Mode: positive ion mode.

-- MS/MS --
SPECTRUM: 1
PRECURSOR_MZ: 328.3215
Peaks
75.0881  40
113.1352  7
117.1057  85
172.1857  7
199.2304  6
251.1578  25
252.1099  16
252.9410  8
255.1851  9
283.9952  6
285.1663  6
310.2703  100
Ion formula probably C20H42NO2+. Some main peaks are unassigned, so the spectrum may be mixed. Elutes at 13.6 min.

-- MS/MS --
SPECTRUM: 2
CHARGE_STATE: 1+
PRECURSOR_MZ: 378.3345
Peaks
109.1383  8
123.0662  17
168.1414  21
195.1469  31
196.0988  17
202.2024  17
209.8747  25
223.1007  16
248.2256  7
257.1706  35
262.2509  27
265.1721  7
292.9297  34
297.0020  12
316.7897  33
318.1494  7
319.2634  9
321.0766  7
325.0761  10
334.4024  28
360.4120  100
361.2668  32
Ion formula probably C22H45NNaO2+. This ion alone may not settle the call. Some main peaks are unassigned, so the spectrum may be mixed. Elutes at 13.7 min.

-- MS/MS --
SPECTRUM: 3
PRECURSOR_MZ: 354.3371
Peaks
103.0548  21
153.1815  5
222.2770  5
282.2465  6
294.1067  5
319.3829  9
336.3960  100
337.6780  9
Ion formula probably C22H44NO2+. This scan alone may not settle the call. Some main peaks are unassigned, so the spectrum may be mixed. Elutes at 13.7 min.

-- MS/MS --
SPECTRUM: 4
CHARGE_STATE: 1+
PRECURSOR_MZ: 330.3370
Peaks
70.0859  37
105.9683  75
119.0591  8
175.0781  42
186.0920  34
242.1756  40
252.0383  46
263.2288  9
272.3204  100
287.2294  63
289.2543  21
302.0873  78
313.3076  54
Ion formula probably C20H44NO2+. Some main peaks are unassigned, so the spectrum may be mixed. Elutes at 13.7 min.

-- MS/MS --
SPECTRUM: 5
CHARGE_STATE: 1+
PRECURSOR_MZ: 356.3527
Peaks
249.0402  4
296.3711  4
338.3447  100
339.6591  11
Ion formula probably C22H46NO2+. Elutes at 13.8 min.

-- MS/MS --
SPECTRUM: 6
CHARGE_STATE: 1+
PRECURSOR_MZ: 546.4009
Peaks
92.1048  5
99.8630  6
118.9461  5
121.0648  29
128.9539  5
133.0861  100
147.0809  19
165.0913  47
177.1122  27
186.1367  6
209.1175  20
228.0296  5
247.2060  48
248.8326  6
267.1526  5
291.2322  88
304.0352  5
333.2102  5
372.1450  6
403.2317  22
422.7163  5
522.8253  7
Tentatively CCCCCCCCCc1ccc(OCCOCCOCCOCCOCCOCCOCCO)cc1 or a related isomer (C29H52O8, [M+NH4]+). (p = 0.51). Elutes at 13.8 min.
Peaks:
- m/z 121.0648 C8H9O+
- m/z 147.0809 C10H11O+
- m/z 165.0913 C10H13O2+
- m/z 209.1175 C12H17O3+
- m/z 247.2060 C17H27O+
- m/z 291.2322 C19H31O2+
Structure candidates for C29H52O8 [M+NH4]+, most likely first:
- 0.21 CCCCCCCCCc1ccc(OCCOCCOCCOCCOCCOCCOCCO)cc1
- 0.17 CCCCCCC(C)(C)c1ccc(OCCOCCOCCOCCOCCOCCOCCO)cc1
- 0.62 none of these

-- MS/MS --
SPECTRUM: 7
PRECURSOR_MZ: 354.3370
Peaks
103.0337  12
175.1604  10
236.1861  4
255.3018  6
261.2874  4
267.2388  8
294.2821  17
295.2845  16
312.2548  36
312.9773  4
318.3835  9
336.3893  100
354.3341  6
Ion formula probably C22H44NO2+. This scan alone may not settle the call. Some main peaks are unassigned, so the spectrum may be mixed. Elutes at 13.8 min.

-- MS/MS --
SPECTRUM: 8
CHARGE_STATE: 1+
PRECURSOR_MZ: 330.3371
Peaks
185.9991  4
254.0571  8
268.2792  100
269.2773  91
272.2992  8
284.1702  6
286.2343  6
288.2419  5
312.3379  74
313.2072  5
The ion is C20H44NO2+. This scan alone may not settle the call. Some main peaks are unassigned, so the spectrum may be mixed. Elutes at 13.9 min.

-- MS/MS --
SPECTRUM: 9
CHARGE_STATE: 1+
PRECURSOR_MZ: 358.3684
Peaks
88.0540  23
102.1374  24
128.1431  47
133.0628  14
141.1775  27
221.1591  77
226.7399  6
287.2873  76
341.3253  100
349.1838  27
Ion formula probably C22H48NO2+. Elutes at 13.9 min.

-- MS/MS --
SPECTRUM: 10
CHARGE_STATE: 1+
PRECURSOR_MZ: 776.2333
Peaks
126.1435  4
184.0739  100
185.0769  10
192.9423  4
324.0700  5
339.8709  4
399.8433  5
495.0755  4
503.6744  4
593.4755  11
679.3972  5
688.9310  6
Likely siloxane background ion. This scan alone may not settle the call. (p = 0.93). Elutes at 14.0 min.

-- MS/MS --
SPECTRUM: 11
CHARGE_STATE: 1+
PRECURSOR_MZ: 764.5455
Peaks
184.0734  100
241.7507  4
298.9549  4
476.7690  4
A weak lead: PS 34:0, C40H78NO10P, [M+H]+. (p = 0.51). Elutes at 14.0 min.
Peaks:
- m/z 184.0734 C5H15NO4P+

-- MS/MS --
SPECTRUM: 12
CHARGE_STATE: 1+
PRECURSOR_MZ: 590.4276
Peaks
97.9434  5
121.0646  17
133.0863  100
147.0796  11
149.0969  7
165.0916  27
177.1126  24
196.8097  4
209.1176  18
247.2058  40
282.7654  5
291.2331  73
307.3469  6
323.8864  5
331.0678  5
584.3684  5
Tentatively CCCCCCCCCc1ccc(OCCOCCOCCOCCOCCOCCOCCOCCO)cc1 or a related isomer (C31H56O9, [M+NH4]+). (p = 0.52). Elutes at 14.0 min.
Peaks:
- m/z 121.0646 C8H9O+
- m/z 149.0969 C10H13O+
- m/z 165.0916 C10H13O2+
- m/z 209.1176 C12H17O3+
- m/z 247.2058 C17H27O+
- m/z 291.2331 C19H31O2+
Structure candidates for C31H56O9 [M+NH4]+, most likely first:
- 0.34 CCCCCCCCCc1ccc(OCCOCCOCCOCCOCCOCCOCCOCCO)cc1
- 0.04 CCC(C)CCC(CC)c1ccc(OCCOCCOCCOCCOCCOCCOCCOCCO)cc1
- 0.04 CCCCCCC(C)(C)c1ccc(OCCOCCOCCOCCOCCOCCOCCOCCO)cc1
- 0.03 CCCCC(CCCC)c1ccc(OCCOCCOCCOCCOCCOCCOCCOCCO)cc1
- 0.55 none of these

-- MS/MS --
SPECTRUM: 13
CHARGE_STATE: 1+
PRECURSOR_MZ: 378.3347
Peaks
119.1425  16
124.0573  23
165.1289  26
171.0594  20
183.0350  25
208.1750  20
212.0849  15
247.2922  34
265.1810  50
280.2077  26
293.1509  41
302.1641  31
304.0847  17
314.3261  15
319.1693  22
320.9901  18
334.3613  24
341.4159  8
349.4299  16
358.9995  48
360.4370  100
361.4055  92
Ion formula probably C22H45NNaO2+. This ion alone may not settle the call. Some main peaks are unassigned, so the spectrum may be mixed. Elutes at 14.0 min.

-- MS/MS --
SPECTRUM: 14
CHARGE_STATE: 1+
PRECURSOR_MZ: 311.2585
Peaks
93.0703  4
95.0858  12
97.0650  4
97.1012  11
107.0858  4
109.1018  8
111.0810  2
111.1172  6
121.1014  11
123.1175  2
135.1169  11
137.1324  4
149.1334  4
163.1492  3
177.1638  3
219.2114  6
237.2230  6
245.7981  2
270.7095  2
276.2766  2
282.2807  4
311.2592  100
The ion is C19H35O3+. (p = 1.00). Elutes at 14.1 min.
Peaks:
- m/z 93.0703 C7H9+
- m/z 95.0858 C7H11+
- m/z 97.0650 C6H9O+
- m/z 97.1012 C7H13+
- m/z 107.0858 C8H11+
- m/z 109.1018 C8H13+
- m/z 111.0810 C7H11O+
- m/z 111.1172 C8H15+
- m/z 121.1014 C9H13+
- m/z 123.1175 C9H15+
- m/z 135.1169 C10H15+
- m/z 137.1324 C10H17+
- m/z 149.1334 C11H17+
- m/z 163.1492 C12H19+
- m/z 177.1638 C13H21+
- m/z 219.2114 C16H27+ (C3H8O3 lost)
- m/z 311.2592 C19H35O3+ precursor

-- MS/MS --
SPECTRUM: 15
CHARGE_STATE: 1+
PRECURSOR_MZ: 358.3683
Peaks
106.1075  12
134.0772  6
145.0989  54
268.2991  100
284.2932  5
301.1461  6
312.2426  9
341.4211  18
The ion is C22H48NO2+. Elutes at 14.1 min.

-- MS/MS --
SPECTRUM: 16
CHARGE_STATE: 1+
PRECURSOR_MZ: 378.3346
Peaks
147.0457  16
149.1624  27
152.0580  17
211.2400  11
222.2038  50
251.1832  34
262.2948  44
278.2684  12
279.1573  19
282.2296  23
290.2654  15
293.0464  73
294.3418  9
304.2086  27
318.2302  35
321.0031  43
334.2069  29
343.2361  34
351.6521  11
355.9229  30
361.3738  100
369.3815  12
The ion is C22H45NNaO2+. This ion alone may not settle the call. Some main peaks are unassigned, so the spectrum may be mixed. Elutes at 14.2 min.

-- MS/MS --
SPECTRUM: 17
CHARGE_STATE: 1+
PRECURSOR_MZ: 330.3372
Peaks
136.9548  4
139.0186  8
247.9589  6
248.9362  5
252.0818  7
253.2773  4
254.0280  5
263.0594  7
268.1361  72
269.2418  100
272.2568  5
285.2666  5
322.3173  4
Ion formula probably C20H44NO2+. Some main peaks are unassigned, so the spectrum may be mixed. Elutes at 14.2 min.

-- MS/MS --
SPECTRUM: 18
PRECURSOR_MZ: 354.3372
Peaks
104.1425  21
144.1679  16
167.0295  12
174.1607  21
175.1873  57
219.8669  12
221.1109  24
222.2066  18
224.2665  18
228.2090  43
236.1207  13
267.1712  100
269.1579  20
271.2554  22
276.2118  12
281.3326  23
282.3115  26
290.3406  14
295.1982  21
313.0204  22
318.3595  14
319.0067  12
Ion formula probably C22H44NO2+. Some main peaks are unassigned, so the spectrum may be mixed. Elutes at 14.2 min.

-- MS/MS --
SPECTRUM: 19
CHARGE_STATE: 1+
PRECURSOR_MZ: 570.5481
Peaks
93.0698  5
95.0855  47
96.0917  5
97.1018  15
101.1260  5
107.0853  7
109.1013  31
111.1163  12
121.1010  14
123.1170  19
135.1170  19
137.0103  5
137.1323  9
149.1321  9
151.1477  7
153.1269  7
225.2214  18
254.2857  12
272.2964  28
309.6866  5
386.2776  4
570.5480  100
Small ions: 149.1321 C11H17+, 137.1323 C10H17+, 135.1170 C10H15+, 123.1170 C9H15+, 121.1010 C9H13+, 109.1013 C8H13+, 107.0853 C8H11+, 97.1018 C7H13+, 95.0855 C7H11+, 93.0698 C7H9+. Elutes at 14.3 min.

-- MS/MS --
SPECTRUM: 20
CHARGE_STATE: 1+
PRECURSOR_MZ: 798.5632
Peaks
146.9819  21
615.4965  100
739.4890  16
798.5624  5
Ion C42H82NNaO9P+, likely [M+Na]+ of C42H82NO9P; structure open. (p = 0.76). Elutes at 14.4 min.
Peaks:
- m/z 146.9819 C2H5NaO4P+
- m/z 615.4965 C37H68NaO5+
- m/z 739.4890 C39H73NaO9P+ (C3H9N lost)
- m/z 798.5624 C42H82NNaO9P+ precursor

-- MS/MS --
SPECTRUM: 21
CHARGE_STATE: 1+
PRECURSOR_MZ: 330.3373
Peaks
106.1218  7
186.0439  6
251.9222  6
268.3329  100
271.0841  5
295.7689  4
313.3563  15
Ion formula probably C20H44NO2+. Elutes at 14.4 min.

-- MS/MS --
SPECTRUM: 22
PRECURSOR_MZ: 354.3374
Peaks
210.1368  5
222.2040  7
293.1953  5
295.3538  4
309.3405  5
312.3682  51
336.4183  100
Ion formula probably C22H44NO2+. This scan alone may not settle the call. Some main peaks are unassigned, so the spectrum may be mixed. Elutes at 14.4 min.

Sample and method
Organism: Homo sapiens
Mass spectrometer: LTQ Orbitrap Velos
Strain: HEK293T
Material: cells
Treatment: viral protein N plasmid
Time: 48 h
Study: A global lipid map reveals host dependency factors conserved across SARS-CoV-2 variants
